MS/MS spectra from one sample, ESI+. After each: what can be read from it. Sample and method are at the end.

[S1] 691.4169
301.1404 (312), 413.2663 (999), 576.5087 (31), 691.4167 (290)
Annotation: Tentative composition C40H60NaO8+. This scan alone may not settle the call. Elutes at 12.1 min.
Fragment ions: 301.1404 = C16H22NaO4+ | 691.4167 = C40H60NaO8+ (precursor)

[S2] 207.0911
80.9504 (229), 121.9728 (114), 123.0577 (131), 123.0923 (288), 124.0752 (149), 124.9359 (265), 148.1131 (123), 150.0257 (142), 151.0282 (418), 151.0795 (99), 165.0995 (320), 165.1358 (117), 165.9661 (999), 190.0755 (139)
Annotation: Neutral losses: C4H8 to 151.0282. Elutes at 12.2 min.

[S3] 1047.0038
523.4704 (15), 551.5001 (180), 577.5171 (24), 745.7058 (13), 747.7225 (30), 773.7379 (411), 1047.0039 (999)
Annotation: C67H132NO6+; most likely C67H128O6 as [M+NH4]+. No structure assigned. Class: Glycerolipids. Elutes at 12.4 min.
Fragment ions: 577.5171 = C37H69O4+ | 747.7225 = C49H95O4+ | 773.7379 = C51H97O4+ | 1047.0039 = C67H132NO6+ (precursor)

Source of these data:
Sample origin: Mus musculus
Study design: Untargeted lipidomics compares hepatic lipid profiles of wild type and knockout mice fed a high fat diet for 10 weeks. Each sample pooled liver tissue from three mice of the same group.
This injection: method: QTOF positive mode; medium: high fat diet for 10 weeks; material: liver; genotype: wild type
Dataset: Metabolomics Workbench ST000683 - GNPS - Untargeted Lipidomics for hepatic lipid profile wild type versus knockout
Keywords: Metabolomics Workbench, ST000683, MS analysis
